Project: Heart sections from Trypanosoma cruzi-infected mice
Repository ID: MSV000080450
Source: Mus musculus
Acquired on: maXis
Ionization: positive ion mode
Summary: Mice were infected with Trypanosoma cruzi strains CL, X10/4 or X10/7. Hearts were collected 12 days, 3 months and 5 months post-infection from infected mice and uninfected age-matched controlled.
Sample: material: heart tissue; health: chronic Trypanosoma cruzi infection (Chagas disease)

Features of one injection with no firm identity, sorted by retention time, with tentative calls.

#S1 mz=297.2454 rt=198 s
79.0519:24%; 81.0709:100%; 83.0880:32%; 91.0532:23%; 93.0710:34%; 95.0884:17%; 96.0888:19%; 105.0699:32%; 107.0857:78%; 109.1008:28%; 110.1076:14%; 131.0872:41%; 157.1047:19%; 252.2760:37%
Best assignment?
Tentative composition C18H33O3+.
Annotated peaks: 81.0709 C6H9+ | 91.0532 C7H7+ | 93.0710 C7H9+ | 105.0699 C8H9+ loss of C10H24O3 | 107.0857 C8H11+ loss of C10H22O3 | 109.1008 C8H13+ loss of C10H20O3 | 131.0872 C10H11+ loss of C8H22O3

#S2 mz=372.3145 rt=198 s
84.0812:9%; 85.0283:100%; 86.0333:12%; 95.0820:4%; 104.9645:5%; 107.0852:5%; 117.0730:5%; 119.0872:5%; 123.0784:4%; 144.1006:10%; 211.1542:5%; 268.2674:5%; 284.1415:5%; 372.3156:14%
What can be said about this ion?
Tentative composition C21H42NO4+.
Annotated peaks: 84.0812 C5H10N+ | 85.0283 C4H5O2+ | 107.0852 C8H11+ | 119.0872 C9H11+ | 144.1006 C7H14NO2+ | 372.3156 C21H42NO4+ (precursor)

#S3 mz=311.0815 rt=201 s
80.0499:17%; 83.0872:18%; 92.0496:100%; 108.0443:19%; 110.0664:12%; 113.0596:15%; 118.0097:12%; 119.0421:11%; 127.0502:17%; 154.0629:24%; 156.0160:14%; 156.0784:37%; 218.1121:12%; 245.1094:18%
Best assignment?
Likely Sulfadimethoxine, COc1cc(NS(=O)(=O)c2ccc(N)cc2)nc(OC)n1 (C12H14N4O4S, [M+H]+). Likely class: Benzene and substituted derivatives.
Annotated peaks: 80.0499 C5H6N+ | 83.0872 C6H11+ | 92.0496 C6H6N+ | 108.0443 C6H6NO+ | 113.0596 C6H9O2+ loss of C6H6N4O2S | 127.0502 C5H7N2O2+ loss of C7H8N2O2S
Chance of each structure for C12H14N4O4S [M+H]+: Sulfadimethoxine, COc1cc(NS(=O)(=O)c2ccc(N)cc2)nc(OC)n1: 81% | sulphamoprine, COc1cc(OC)nc(NS(=O)(=O)c2ccc(N)cc2)n1: 7% | Sulfadoxine, COc1ncnc(NS(=O)(=O)c2ccc(N)cc2)c1OC: 6% | other: 6%

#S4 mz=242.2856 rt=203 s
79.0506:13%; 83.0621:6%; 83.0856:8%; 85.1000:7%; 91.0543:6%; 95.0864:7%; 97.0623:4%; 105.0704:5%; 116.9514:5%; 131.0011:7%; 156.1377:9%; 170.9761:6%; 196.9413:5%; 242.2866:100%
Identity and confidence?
Tentative composition C16H36N+. This scan alone may not settle the call.

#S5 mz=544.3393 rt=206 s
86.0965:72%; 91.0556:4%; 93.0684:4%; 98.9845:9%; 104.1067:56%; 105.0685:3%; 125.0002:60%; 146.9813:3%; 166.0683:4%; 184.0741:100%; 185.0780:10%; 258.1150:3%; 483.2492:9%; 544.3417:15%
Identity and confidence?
Tentatively the lipid LPC 20:4 (C28H50NO7P, [M+H]+).
Annotated peaks: 86.0965 C5H12N+ | 98.9845 H4O4P+ | 104.1067 C5H14NO+ | 125.0002 C2H6O4P+ | 184.0741 C5H15NO4P+ | 544.3417 C28H51NO7P+ (precursor)

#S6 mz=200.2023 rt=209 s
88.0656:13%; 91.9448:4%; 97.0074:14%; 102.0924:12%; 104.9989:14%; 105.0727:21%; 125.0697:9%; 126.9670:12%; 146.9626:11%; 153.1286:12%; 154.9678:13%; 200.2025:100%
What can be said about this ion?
Tentative composition C12H26NO+. This scan alone may not settle the call.

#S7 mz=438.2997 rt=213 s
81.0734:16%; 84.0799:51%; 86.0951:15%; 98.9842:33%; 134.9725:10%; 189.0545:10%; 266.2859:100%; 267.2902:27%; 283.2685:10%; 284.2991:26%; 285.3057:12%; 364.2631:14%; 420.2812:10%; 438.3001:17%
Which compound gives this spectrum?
Tentatively the lipid LPE O-16:1 (C21H44NO6P, [M+H]+).
Annotated peaks: 84.0799 C5H10N+ | 86.0951 C5H12N+ | 98.9842 H4O4P+ | 266.2859 C18H36N+ loss of C3H9O6P | 364.2631 C18H39NO4P+ loss of C3H6O2 | 438.3001 C21H45NO6P+ (precursor)

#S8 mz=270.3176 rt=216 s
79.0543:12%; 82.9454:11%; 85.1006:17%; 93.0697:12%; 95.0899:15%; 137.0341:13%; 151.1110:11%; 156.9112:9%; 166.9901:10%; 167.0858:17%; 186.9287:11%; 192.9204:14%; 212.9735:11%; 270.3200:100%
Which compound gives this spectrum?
Small ions: 85.1006 C6H13+. No formula scored well. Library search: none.

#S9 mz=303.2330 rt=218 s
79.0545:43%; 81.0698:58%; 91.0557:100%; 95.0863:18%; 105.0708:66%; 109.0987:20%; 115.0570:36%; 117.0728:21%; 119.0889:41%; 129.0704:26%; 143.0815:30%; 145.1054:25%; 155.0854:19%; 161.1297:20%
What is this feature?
Ion formula C20H31O2+; adduct and structure open.

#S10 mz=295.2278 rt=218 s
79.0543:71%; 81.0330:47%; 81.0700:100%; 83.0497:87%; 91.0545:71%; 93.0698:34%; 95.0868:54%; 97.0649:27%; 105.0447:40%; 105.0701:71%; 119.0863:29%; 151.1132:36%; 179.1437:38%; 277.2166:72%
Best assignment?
Tentatively the lipid FA 18:3;O (C18H30O3, [M+H]+).
Annotated peaks: 79.0543 C6H7+ | 81.0330 C5H5O+ | 81.0700 C6H9+ | 83.0497 C5H7O+ | 91.0545 C7H7+ | 93.0698 C7H9+ | 95.0868 C7H11+ | 97.0649 C6H9O+ loss of C12H22O2 | 105.0701 C8H9+ loss of C10H22O3 | 119.0863 C9H11+ loss of C9H20O3 | 151.1132 C10H15O+ loss of C8H16O2 | 179.1437 C12H19O+ loss of C6H12O2 | 277.2166 C18H29O2+ loss of H2O

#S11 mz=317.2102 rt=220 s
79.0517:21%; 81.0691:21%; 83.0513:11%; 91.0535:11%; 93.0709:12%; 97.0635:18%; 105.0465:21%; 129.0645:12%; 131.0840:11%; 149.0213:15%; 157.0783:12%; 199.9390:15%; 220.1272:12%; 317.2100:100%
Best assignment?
Ion formula C20H29O3+; adduct and structure open. This scan alone may not settle the call.

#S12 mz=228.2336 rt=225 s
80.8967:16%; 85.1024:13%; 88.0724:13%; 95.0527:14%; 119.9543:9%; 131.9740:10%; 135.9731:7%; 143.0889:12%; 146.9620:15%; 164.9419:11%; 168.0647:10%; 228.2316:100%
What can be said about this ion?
Ion formula C14H30NO+; adduct and structure open. This scan alone may not settle the call.

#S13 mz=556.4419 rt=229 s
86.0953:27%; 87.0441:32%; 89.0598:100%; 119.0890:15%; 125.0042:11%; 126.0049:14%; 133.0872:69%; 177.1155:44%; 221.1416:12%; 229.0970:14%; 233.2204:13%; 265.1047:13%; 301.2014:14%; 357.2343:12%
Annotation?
Tentative composition C28H62NO9+.
Annotated peaks: 87.0441 C4H7O2+ | 89.0598 C4H9O2+ | 133.0872 C6H13O3+ | 301.2014 C16H29O5+

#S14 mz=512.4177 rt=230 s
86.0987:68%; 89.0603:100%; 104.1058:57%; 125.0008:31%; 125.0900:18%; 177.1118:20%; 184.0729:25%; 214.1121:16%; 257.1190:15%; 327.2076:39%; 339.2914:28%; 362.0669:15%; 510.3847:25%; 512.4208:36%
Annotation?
Small ions: 104.1058 C5H14NO+, 89.0603 C4H9O2+. Possible markers: 104.1058 (choline), 89.0603 (polyethylene glycol unit). No formula scored well. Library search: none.

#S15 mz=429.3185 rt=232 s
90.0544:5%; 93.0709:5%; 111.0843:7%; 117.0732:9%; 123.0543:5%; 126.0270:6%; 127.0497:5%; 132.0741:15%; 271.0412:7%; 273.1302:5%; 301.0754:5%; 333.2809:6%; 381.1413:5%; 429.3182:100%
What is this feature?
Tentative composition C22H46NaO6+. Another ion of the same compound would help confirm this.
